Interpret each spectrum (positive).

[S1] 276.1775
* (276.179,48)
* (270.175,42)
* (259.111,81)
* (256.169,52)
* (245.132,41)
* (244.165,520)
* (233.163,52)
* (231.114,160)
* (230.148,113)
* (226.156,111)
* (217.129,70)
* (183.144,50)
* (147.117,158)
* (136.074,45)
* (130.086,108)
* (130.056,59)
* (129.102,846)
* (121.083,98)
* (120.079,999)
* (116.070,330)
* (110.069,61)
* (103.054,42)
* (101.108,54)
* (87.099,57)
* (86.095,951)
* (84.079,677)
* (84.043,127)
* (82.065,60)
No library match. Formula: undetermined. Fragments with one fitting formula: 116.070 C5H10NO2+, 101.108 C5H13N2+, 86.095 C5H12N+, 84.079 C5H10N+, 82.065 C5H8N+. Observed at 131 s.

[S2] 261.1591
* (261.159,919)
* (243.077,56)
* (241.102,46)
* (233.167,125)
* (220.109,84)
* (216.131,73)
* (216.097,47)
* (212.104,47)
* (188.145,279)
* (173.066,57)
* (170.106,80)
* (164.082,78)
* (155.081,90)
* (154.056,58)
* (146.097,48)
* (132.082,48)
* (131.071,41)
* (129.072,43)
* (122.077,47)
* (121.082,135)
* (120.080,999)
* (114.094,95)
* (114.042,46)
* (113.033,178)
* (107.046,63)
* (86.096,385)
Best ion formula, uncertain: C15H21N2O2+. Class: Carboxylic acids and derivatives. Confidence 0.63. Observed at 173 s.
Peaks:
  m/z 86.096 C5H12N+
  m/z 113.033 C4H5N2O2+
  m/z 120.080 C8H10N+
  m/z 146.097 C10H12N+
  m/z 155.081 C7H11N2O2+
  m/z 212.104 C14H14NO+
  m/z 261.159 C15H21N2O2+ precursor

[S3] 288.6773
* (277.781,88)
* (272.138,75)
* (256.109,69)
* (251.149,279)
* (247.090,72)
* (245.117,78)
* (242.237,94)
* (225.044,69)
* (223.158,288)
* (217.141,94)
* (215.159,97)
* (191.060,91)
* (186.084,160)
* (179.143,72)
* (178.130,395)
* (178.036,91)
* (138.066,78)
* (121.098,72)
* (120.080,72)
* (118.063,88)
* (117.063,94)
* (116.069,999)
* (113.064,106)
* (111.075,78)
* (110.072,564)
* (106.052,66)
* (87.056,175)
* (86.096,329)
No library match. Formula: undetermined. Fragments with one fitting formula: 87.056 C3H7N2O+, 86.096 C5H12N+. Observed at 214 s.

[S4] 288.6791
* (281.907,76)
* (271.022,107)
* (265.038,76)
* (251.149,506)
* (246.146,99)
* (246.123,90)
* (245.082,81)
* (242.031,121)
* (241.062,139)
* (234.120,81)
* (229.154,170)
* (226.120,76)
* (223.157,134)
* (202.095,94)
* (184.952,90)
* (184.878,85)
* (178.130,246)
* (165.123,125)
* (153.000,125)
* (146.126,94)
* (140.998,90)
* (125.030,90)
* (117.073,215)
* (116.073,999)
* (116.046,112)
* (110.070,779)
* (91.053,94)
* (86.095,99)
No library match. Formula: undetermined. Fragments with one fitting formula: 86.095 C5H12N+. Observed at 319 s.

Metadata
Source: Escherichia coli
Mass spectrometer: maXis 4G
Preparation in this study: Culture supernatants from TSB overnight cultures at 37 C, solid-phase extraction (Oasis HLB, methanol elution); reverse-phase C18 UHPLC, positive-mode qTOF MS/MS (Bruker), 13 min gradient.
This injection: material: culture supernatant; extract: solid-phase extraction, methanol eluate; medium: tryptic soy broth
Project: AMG Bloom Attack
MassIVE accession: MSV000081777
